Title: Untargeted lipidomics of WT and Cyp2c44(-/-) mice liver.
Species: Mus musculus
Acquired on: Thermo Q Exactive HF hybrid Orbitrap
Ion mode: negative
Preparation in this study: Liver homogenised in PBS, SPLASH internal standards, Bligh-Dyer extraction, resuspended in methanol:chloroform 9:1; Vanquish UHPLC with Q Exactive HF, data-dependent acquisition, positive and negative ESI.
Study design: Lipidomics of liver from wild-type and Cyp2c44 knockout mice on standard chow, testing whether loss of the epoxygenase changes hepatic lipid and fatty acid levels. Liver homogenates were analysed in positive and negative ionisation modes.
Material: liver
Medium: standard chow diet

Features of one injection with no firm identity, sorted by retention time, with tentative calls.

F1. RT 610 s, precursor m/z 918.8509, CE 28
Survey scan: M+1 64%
high, 50-100%	255.233 [C16H31O2-]
low, 0-15%	82.051 / 176.819 / 215.786 / 215.805 / 255.203 / 300.982 / 389.065 / 918.847 [precursor]
ID: Best ion formula, uncertain: C58H112NO6-. This scan alone may not settle the call. (p = 0.82)

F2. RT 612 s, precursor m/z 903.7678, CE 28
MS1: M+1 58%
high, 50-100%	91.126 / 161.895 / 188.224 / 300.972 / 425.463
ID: Best ion formula, uncertain: C56H103O8-. Much of the strong signal is not assigned to this ion.

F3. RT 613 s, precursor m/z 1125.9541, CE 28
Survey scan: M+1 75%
high, 50-100%	78.959 [O3P-] / 283.265 [C18H35O2-] / 781.660 / 1065.931 [C64H126N2O7P- loss of C2H4O2]
mid, 15-50%	168.044 [C4H11NO4P-] / 300.966 / 1066.926
low, 0-15%	284.267 / 311.296 [C20H39O2-] / 746.661 / 753.636 / 781.819 [C55H105O-] / 782.662 / 799.655
ID: [M+HCOO]- of C65H129N2O7P; a weak lead is CCCCCCCCCCCCCC=CC(OC(=O)CCCCCCCCCCCCCCCCC)C(COP(=O)([O-])OCC[N+](C)(C)C)NC(=O)CCCCCCCCCCCCCCCCCCCCCCC or something close to it. (p = 0.50).
Ranked candidates for C65H129N2O7P [M+HCOO]-: CCCCCCCCCCCCCC=CC(OC(=O)CCCCCCCCCCCCCCCCC)C(COP(=O)([O-])OCC[N+](C)(C)C)NC(=O)CCCCCCCCCCCCCCCCCCCCCCC (16%) | CCCCCCCCCCCC=CC(OC(=O)CCCCCCCCCCCCCCCCC)C(COP(=O)([O-])OCC[N+](C)(C)C)NC(=O)CCCCCCCCCCCCCCCCCCCCCCCCC (7%) | other (77%)

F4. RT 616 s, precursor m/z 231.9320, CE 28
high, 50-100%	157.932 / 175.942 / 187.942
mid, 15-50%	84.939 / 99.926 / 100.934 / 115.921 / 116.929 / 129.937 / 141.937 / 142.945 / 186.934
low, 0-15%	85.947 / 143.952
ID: Likely inorganic or metal-containing ion. (p = 0.80)

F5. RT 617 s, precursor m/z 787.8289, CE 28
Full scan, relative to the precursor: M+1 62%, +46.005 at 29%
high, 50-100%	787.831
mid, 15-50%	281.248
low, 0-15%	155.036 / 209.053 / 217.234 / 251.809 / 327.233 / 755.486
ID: Best ion formula, uncertain: C54H107O2-.

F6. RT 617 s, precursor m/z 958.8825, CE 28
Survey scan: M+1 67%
high, 50-100%	281.249 [C18H33O2-] / 283.265 [C18H35O2-]
mid, 15-50%	300.974 / 309.280 [C20H37O2-]
low, 0-15%	188.046 / 555.144 / 643.294 / 913.895
ID: Best ion formula, uncertain: C61H116NO6-. (p = 0.54)

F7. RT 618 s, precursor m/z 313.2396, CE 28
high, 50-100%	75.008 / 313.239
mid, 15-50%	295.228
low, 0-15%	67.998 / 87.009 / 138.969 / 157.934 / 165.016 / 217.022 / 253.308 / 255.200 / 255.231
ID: Ion formula C18H33O4-; adduct and structure open. This scan alone may not settle the call. The spectrum may be mixed.

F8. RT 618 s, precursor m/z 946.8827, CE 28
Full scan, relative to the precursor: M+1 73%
high, 50-100%	283.265 [C18H35O2-]
mid, 15-50%	255.232 [C16H31O2-] / 300.957
low, 0-15%	88.905 / 125.829 / 184.009 / 269.248 / 346.339 / 355.182 / 529.674 / 617.485 / 756.543 / 861.905 / 940.149
ID: Best ion formula, uncertain: C60H116NO6-. This scan alone may not settle the call. (p = 0.88).
Ranked candidates for C60H117NO6 [M-H]-: 2-[bis(2-octadecanoyloxyethyl)amino]ethyl octadecanoate, CCCCCCCCCCCCCCCCCC(=O)OCCN(CCOC(=O)CCCCCCCCCCCCCCCCC)CCOC(=O)CCCCCCCCCCCCCCCCC (17%) | other (83%)

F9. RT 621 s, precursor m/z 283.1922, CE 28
high, 50-100%	283.191 [precursor]
mid, 15-50%	239.202 [C15H27O2- loss of CO2]
low, 0-15%	57.035 [C3H5O-] / 59.014 [C2H3O2-] / 81.034 [C5H5O-] / 83.050 [C5H7O-] / 98.001 [C4H2O3-•] / 99.045 [C5H7O2-] / 144.979 / 164.877 / 215.804 / 239.169 / 265.180
ID: Likely formula C16H28O4 ([M-H]-, ion C16H27O4-). (p = 0.89) The spectrum may be mixed.

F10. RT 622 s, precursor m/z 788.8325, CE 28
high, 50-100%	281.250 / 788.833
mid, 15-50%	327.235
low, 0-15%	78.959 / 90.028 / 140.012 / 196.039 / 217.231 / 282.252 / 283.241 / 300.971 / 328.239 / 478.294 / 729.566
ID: Best ion formula, uncertain: C54H107O2-. What was isolated is the M+1 isotope of that ion. The spectrum may be mixed.

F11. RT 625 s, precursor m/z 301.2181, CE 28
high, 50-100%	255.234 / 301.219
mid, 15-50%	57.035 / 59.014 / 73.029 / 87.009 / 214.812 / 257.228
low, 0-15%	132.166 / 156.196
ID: Ion formula C20H29O2-; adduct and structure open. The spectrum may be mixed.

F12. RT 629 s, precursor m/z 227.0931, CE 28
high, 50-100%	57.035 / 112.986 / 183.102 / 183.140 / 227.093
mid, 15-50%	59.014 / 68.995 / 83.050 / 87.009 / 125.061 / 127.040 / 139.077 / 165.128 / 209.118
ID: Best ion formula, uncertain: C11H15O5-. The spectrum may be mixed.

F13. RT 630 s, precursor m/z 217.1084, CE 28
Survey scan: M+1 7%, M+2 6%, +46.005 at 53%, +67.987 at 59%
high, 50-100%	217.108 [precursor]
mid, 15-50%	57.035 [C3H5O-] / 59.014 [C2H3O2-] / 73.029 [C3H5O2-] / 87.009 [C3H3O3-] / 97.066 [C6H9O-] / 111.045 [C6H7O2-] / 155.035 [C7H7O4- loss of C3H10O] / 184.859
low, 0-15%	89.025 [C3H5O3-] / 101.025 [C4H5O3-] / 106.981 / 157.050 [C7H9O4- loss of C3H8O] / 159.067 [C7H11O4- loss of C3H6O]
ID: Ion formula C10H17O5-; adduct and structure open. (p = 0.99)

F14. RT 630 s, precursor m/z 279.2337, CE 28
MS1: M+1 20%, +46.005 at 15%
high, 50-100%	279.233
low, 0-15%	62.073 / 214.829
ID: Ion formula C18H31O2-; adduct and structure open. This scan alone may not settle the call.

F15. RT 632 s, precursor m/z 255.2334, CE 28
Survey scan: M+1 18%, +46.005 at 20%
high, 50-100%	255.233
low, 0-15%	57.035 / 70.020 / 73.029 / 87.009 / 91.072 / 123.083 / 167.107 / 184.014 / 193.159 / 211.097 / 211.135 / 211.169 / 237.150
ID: Best ion formula, uncertain: C16H31O2-.

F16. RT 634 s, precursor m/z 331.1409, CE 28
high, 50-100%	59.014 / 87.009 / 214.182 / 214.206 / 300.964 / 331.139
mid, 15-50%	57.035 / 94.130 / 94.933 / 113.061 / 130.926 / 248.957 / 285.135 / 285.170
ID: Best ion formula, uncertain: C15H23O8-. The spectrum may be mixed.

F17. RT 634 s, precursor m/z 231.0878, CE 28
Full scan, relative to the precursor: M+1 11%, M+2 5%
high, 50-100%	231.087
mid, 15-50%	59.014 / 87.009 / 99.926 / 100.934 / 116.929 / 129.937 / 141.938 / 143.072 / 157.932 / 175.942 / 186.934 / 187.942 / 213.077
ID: Best ion formula, uncertain: C10H15O6-. The call may need more than this one scan.

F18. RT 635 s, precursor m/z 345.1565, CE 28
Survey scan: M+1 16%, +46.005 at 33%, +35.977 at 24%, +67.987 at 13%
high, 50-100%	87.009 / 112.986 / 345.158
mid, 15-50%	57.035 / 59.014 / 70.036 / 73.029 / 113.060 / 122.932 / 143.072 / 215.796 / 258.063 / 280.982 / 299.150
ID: Best ion formula, uncertain: C16H25O8-.

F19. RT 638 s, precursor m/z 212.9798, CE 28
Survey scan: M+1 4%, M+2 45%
high, 50-100%	168.990 [C3F7- loss of CO2]
mid, 15-50%	180.860
low, 0-15%	139.113 / 151.113 / 169.088 / 169.125
ID: Tentatively PFBA, O=C(O)C(F)(F)C(F)(F)C(F)(F)F (C4HF7O2, [M-H]-). Likely class: Alkyl halides. (p = 0.58).
Ranked candidates for C4HF7O2 [M-H]-: PFBA, O=C(O)C(F)(F)C(F)(F)C(F)(F)F (58%) | other (42%)

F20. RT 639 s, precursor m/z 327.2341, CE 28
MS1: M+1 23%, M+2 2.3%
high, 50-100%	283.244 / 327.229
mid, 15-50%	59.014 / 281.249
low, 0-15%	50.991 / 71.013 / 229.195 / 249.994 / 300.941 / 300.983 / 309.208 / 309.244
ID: Losses from the precursor: CO2 to 283.244. Fragments with one fitting formula: 59.014 C2H3O2-.

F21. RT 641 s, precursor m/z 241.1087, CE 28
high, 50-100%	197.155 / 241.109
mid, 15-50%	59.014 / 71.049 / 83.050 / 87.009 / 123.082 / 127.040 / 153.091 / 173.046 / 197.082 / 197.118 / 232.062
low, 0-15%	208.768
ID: Best ion formula, uncertain: C12H17O5-. The spectrum may be mixed.

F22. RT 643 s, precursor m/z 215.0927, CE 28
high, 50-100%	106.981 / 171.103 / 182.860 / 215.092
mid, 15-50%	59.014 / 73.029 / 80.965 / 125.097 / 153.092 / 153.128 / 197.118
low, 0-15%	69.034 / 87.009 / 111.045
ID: Ion formula C10H15O5-; adduct and structure open. The spectrum may be mixed.

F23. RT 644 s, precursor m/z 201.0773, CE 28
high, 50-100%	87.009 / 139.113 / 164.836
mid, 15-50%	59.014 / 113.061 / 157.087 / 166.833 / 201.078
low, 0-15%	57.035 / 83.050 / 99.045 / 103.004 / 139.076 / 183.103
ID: Best ion formula, uncertain: C9H13O5-. The call may need more than this one scan. The spectrum may be mixed.

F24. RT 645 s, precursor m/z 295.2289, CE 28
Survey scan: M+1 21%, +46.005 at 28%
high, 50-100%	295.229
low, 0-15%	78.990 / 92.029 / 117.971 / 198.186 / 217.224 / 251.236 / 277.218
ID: Best ion formula, uncertain: C18H31O3-.

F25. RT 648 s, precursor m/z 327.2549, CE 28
high, 50-100%	281.249 [C18H33O2- loss of CH2O2] / 283.244
mid, 15-50%	59.014 [C2H3O2-] / 215.225 / 229.197 [C17H25- loss of C2H10O4] / 309.243 [C19H33O3- loss of H2O]
low, 0-15%	73.891 / 74.968 / 83.050 [C5H7O-] / 93.997 / 215.207 / 283.152 / 300.956 / 310.249
ID: Best ion formula, uncertain: C19H35O4-. The call may need more than this one scan. (p = 0.78) The spectrum may be mixed.

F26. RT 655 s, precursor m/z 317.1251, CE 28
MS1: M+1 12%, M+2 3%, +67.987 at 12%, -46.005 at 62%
high, 50-100%	57.035 [C3H5O-] / 87.009 [C3H3O3-] / 271.118 [C13H19O6- loss of CH2O2] / 300.965 / 317.125 [precursor]
mid, 15-50%	59.014 [C2H3O2-] / 62.995 / 73.029 [C3H5O2-] / 87.045 [C4H7O2-] / 99.045 [C5H7O2-] / 111.045 [C6H7O2-] / 195.208 / 253.107 / 277.930
ID: Best ion formula, uncertain: C14H21O8-. (p = 0.80)

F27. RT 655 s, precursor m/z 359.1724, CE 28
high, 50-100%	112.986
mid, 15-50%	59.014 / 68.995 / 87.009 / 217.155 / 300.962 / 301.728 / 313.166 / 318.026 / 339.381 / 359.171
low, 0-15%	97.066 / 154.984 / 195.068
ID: Fragments with one fitting formula: 97.066 C6H9O-, 87.009 C3H3O3-, 59.014 C2H3O2-. The spectrum may be mixed.

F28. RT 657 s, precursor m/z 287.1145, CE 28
high, 50-100%	287.113 [precursor]
mid, 15-50%	59.014 [C2H3O2-] / 87.009 [C3H3O3-] / 99.045 [C5H7O2-] / 111.046 [C6H7O2-] / 112.986 / 217.970 / 227.093 [C11H15O5- loss of C2H4O2]
low, 0-15%	73.029 [C3H5O2-] / 83.049 / 113.061 [C6H9O2-] / 129.921 / 161.860 / 210.070
ID: Best ion formula, uncertain: C13H19O7-. (p = 0.79) The spectrum may be mixed.

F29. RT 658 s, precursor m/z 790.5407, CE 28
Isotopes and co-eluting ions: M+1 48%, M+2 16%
high, 50-100%	283.268 / 327.234 [C22H31O2-] / 790.540 [precursor]
low, 0-15%	59.014 [C2H3O2-] / 78.959 [O3P-] / 140.012 [C2H7NO4P-] / 196.038 [C5H11NO5P-] / 215.227 / 229.196 [C17H25-] / 255.233 [C16H31O2-] / 281.249 [C18H33O2-] / 284.270 / 328.238 / 480.309 [C23H47NO7P-]
ID: Ion formula C45H77NO8P-; adduct and structure open. (p = 0.99)
